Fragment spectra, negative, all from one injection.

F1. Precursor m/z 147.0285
strong (>30%): 120.065 59.012 [C2H3O2- (C3H4O3 lost)]
medium (5-30%): 147.029 [C5H7O5- (precursor)] 130.049 129.054 129.018 [C5H5O4- (H2O lost)] 118.028 100.039 99.007 [C4H3O3- (CH4O2 lost)] 89.023 [C3H5O3- (C2H2O2 lost)] 86.023 85.028 [C4H5O2- (CH2O3 lost)] 75.007 [C2H3O3- (C3H4O2 lost)] 72.044 71.012 [C3H3O2- (C2H4O3 lost)] 70.028 57.033 [C3H5O- (C2H2O4 lost)] 55.017 [C3H3O- (C2H4O4 lost)]
Annotation?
Ion formula probably C5H7O5-. The spectrum may be mixed. Eluted at 11.7 min. CE 30.

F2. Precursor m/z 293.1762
strong (>30%): 249.186 [C16H25O2- (CO2 lost)] 236.105 193.159 [C13H21O- (C4H4O3 lost)]
medium (5-30%): 293.176 [C17H25O4- (precursor)] 221.154 [C14H21O2- (C3H4O2 lost)] 220.146 194.163 192.115
What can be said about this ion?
Ion C17H25O4-, likely [M-H]- of C17H26O4; structure open. Eluted at 11.7 min. CE 30.

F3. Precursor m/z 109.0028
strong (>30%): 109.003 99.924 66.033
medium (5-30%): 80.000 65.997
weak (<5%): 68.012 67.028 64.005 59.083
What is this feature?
Ion formula probably C4HN2O2-. May be an in-source fragment. Eluted at 11.7 min. CE 30.

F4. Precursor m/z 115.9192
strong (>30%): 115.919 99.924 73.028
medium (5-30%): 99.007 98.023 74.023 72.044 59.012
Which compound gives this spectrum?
Unassigned. The spectrum may be mixed. Eluted at 11.7 min. CE 30.

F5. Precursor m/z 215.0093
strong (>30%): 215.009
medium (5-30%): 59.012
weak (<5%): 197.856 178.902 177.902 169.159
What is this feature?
Likely inorganic or metal-containing ion. A better scan would help confirm this. Eluted at 11.7 min. CE 30.

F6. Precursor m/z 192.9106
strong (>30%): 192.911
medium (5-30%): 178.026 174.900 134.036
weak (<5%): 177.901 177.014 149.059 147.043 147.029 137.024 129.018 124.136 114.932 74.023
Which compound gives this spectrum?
Mass differences fit H2O to 174.900. Eluted at 11.7 min. CE 30.

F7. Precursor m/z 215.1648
strong (>30%): 215.164 [C12H23O3- (precursor)] 197.856 59.012 [C2H3O2- (C10H20O lost)]
medium (5-30%): 178.902 177.902 116.927
weak (<5%): 169.158 [C11H21O- (CH2O2 lost)]
Annotation?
[M-H]- of C12H24O3; a weak lead is 3-hydroxylauric acid, CCCCCCCCCC(O)CC(=O)O or something close to it. A better scan would help confirm this. The spectrum may be mixed. Eluted at 11.7 min. CE 30.
Chance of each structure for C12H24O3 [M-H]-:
  3-hydroxylauric acid, CCCCCCCCCC(O)CC(=O)O (63%)
  not listed (37%)

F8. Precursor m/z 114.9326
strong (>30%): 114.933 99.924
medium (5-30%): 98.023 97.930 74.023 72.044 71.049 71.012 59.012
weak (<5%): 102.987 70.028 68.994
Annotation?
No confident match or formula. Eluted at 11.7 min. CE 30.

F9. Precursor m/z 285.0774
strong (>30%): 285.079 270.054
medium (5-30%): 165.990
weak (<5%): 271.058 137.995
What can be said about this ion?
Likely iron adduct ion: FeC13H20NONa-. Eluted at 11.7 min. CE 30.

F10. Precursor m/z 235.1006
strong (>30%): 235.101 [C10H19O4S- (precursor)] 96.959 [HO4S- (C10H18 lost)]
What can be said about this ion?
Ion formula probably C10H19O4S-. Eluted at 11.8 min. CE 30.

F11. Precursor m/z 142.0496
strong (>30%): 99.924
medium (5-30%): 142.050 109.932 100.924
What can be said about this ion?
Likely inorganic or metal-containing ion. The spectrum may be mixed. Eluted at 11.8 min. CE 30.

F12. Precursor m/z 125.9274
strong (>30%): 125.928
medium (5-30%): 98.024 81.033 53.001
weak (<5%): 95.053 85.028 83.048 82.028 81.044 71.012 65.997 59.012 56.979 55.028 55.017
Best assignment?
Not annotated. The spectrum may be mixed. Eluted at 11.8 min. CE 30.

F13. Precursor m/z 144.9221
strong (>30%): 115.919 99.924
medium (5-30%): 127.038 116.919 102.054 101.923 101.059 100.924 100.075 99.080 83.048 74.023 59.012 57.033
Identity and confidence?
Likely iron adduct ion: FeC2HO4-. The spectrum may be mixed. Eluted at 11.8 min. CE 30.

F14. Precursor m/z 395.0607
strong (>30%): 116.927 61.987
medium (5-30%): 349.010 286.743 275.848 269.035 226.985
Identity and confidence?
Likely inorganic or metal-containing ion. Eluted at 11.8 min. CE 30.

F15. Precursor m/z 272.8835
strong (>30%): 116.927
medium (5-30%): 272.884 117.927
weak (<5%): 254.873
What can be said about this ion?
Likely inorganic or metal-containing ion. Eluted at 11.8 min. CE 30.

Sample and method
Species: Mus musculus
MS platform: Thermo Q Exactive Orbitrap
Preparation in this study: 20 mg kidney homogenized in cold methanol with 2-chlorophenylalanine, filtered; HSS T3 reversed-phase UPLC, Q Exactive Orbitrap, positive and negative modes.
Strain: C57BL/6
Method: negative mode
Time: day 21 after surgery
Material: kidney
Treatment: unilateral ischemia-reperfusion (UIR)
Data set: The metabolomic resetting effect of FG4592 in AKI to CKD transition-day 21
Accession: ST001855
